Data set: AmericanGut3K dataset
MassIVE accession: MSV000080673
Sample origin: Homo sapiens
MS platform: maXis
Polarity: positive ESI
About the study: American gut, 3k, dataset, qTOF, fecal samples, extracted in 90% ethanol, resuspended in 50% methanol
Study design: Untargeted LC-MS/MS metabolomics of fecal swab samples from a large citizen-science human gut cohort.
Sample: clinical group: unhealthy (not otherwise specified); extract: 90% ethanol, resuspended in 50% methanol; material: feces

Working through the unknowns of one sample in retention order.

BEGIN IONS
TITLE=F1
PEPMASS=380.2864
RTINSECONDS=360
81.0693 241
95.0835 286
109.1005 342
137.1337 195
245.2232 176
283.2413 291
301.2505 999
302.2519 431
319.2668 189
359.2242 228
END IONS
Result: Small ions: 109.1005 C8H13+, 81.0693 C6H9+.

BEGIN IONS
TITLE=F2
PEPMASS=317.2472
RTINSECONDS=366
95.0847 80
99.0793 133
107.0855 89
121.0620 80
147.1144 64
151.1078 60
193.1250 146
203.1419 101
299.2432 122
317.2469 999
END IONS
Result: The ion is C21H33O2+.

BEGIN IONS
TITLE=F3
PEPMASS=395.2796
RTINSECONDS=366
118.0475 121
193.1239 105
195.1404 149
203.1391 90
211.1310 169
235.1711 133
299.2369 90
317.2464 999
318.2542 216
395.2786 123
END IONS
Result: Best ion formula, uncertain: C23H39O5+. Confidence 0.86.
Fragment ions: 395.2786: C23H39O5+ precursor; 318.2542: C21H34O2+•; 317.2464: C21H33O2+ (C2H6O3 lost); 299.2369: C21H31O+ (C2H8O4 lost)

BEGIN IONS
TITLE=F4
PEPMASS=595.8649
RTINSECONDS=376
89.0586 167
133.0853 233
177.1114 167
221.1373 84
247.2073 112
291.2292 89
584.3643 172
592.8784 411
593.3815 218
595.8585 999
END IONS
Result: Small ions: 89.0586 C4H9O2+.

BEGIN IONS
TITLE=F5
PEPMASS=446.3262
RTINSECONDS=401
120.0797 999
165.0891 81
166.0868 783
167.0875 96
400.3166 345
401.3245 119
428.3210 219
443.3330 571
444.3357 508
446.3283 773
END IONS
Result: The ion is C27H44NO4+. This scan alone may not settle the call. Confidence 0.94.
Fragment ions: 446.3283: C27H44NO4+ precursor; 166.0868: C9H12NO2+; 120.0797: C8H10N+

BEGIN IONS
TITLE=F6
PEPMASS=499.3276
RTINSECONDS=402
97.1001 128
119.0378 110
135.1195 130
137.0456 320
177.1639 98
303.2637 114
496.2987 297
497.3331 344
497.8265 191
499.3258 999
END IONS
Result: Small ions: 97.1001 C7H13+.

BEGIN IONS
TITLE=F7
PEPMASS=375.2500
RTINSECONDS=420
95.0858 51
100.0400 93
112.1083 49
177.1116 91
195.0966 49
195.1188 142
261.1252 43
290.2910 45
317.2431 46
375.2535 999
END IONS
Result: Small ions: 100.0400 C4H6NO2+, 95.0858 C7H11+.

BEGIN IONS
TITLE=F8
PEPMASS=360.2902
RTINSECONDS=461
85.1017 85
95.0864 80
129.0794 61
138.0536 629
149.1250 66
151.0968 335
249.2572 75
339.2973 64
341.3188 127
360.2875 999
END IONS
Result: Best ion formula, uncertain: C23H38NO2+. Confidence 0.57.
Fragment ions: 360.2875: C23H38NO2+ precursor; 249.2572: C18H33+; 138.0536: C7H8NO2+; 85.1017: C6H13+
